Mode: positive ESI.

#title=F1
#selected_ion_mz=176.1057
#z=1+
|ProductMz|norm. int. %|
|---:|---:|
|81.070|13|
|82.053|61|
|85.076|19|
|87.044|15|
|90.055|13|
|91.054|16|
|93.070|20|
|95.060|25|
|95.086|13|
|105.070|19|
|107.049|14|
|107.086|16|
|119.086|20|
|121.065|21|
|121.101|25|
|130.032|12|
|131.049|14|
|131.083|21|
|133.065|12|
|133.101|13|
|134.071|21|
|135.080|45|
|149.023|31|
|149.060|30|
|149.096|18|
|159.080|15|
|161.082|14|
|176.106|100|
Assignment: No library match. Formula: undetermined. Losses from the precursor: NH3 to 159.080, HCN to 149.096, HNCO to 133.101, CH3NO to 131.083. Small ions: 161.082 C8H9N4+, 149.096 C10H13O+, 134.071 C7H8N3+, 133.101 C10H13+, 121.101 C9H13+, 121.065 C8H9O+, 119.086 C9H11+, 107.086 C8H11+, 107.049 C7H7O+, 105.070 C8H9+, 95.086 C7H11+, 93.070 C7H9+, 91.054 C7H7+, 81.070 C6H9+. RT 0.2 min.

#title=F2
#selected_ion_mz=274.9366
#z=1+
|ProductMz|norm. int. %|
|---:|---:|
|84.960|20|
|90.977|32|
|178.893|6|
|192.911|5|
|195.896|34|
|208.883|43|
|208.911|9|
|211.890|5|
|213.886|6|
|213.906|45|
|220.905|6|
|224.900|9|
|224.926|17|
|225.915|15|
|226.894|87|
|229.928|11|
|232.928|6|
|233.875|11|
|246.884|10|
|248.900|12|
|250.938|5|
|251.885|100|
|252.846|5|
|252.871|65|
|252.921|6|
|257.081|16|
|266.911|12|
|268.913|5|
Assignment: Reads as inorganic or metal-containing ion. Confidence 0.65. RT 0.2 min.

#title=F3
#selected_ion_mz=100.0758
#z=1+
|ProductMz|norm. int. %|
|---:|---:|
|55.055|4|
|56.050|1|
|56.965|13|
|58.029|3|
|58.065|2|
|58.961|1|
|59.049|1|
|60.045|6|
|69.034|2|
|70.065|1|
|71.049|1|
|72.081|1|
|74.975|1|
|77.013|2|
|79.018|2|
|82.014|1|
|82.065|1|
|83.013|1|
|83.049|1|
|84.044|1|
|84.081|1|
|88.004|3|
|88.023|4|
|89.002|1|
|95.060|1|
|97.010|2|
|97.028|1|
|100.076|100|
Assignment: Best ion formula, uncertain: C5H10NO+. RT 0.2 min.

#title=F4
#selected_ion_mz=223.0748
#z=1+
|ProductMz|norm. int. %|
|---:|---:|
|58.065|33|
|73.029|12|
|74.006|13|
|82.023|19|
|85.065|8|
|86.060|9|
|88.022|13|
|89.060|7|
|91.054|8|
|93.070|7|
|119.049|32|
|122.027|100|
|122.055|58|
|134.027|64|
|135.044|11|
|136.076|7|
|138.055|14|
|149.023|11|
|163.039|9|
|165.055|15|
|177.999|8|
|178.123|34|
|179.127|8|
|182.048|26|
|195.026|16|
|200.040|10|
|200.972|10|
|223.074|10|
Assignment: C7H15N2O4S+; most likely C7H14N2O4S as [M+H]+. No structure assigned. Confidence 0.73. RT 0.3 min.
Chance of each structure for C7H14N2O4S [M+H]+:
- 26% Cystathionine, NC(CCSCC(N)C(=O)O)C(=O)O
- 9% CC(SCC(N)C(=O)O)C(N)C(=O)O
- 65% none of these
Peak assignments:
- 58.065 = C3H8N+
- 73.029 = C3H5O2+
- 74.006 = C2H4NS+
- 85.065 = C5H9O+
- 86.060 = C4H8NO+
- 88.022 = C3H6NS+
- 89.060 = C4H9O2+
- 91.054 = C7H7+
- 93.070 = C7H9+
- 122.027 = C3H8NO2S+
- 134.027 = C4H8NO2S+ (loss of C3H7NO2)
- 138.055 = C7H8NO2+ (loss of H7NO2S)
- 182.048 = C5H12NO4S+ (loss of C2H3N)
- 223.074 = C7H15N2O4S+ precursor

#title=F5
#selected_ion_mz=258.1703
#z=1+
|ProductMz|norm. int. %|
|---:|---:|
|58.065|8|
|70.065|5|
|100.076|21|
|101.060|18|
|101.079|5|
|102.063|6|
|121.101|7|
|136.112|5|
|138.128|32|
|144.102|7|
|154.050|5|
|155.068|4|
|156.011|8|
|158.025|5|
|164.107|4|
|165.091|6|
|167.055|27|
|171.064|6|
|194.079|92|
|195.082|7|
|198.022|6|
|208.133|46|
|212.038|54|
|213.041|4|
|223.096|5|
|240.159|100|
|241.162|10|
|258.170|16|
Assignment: Ion formula C13H24NO4+; adduct and structure open. A better scan would help confirm this. Confidence 0.93. RT 0.6 min.
Peak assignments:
- 58.065 = C3H8N+
- 70.065 = C4H8N+
- 100.076 = C5H10NO+
- 101.060 = C5H9O2+
- 121.101 = C9H13+
- 136.112 = C9H14N+
- 138.128 = C9H16N+
- 144.102 = C7H14NO2+
- 164.107 = C10H14NO+ (loss of C3H10O3)
- 165.091 = C10H13O2+ (loss of C3H11NO2)
- 171.064 = C8H11O4+ (loss of C5H13N)
- 208.133 = C12H18NO2+ (loss of CH6O2)
- 240.159 = C13H22NO3+ (loss of H2O)
- 258.170 = C13H24NO4+ precursor

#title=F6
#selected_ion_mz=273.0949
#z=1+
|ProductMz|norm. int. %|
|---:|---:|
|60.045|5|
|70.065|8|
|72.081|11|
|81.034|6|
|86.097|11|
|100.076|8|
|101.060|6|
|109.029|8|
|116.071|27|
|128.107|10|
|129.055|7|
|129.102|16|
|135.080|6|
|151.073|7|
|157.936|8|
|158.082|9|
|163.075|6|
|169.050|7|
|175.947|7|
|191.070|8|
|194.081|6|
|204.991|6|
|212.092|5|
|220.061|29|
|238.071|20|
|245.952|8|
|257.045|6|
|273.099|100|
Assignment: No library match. Formula: undetermined. Small ions: 135.080 C9H11O+, 129.055 C6H9O3+, 116.071 C5H10NO2+, 109.029 C6H5O2+, 101.060 C5H9O2+, 100.076 C5H10NO+, 86.097 C5H12N+, 81.034 C5H5O+, 72.081 C4H10N+, 70.065 C4H8N+, 60.045 C2H6NO+. RT 0.7 min.

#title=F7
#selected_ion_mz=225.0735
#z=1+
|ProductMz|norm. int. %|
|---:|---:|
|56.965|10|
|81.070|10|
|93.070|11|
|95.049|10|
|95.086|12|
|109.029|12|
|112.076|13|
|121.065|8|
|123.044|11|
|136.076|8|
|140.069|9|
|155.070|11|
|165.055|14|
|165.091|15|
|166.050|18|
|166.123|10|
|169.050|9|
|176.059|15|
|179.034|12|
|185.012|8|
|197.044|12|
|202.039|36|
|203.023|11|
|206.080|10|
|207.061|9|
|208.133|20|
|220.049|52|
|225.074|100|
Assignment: Ion formula C9H14NaO5+; adduct and structure open. This ion alone may not settle the call. RT 0.7 min.

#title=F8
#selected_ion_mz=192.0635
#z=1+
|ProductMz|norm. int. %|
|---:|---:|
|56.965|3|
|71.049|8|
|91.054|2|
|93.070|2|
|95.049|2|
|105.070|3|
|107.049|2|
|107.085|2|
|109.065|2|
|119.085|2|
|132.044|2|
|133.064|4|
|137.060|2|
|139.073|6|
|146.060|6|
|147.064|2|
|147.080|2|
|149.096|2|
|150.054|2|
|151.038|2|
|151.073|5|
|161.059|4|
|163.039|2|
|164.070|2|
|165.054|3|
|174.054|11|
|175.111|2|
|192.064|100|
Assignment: Ion formula C8H11NNaO3+; adduct and structure open. This ion alone may not settle the call. RT 0.7 min.

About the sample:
MS platform: Q Exactive
Run type: pooled QC
Method: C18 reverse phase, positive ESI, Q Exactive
Study: Chemical and Genetic Fungal Diversity
Keywords: LCMS, ALTERNARIA
MassIVE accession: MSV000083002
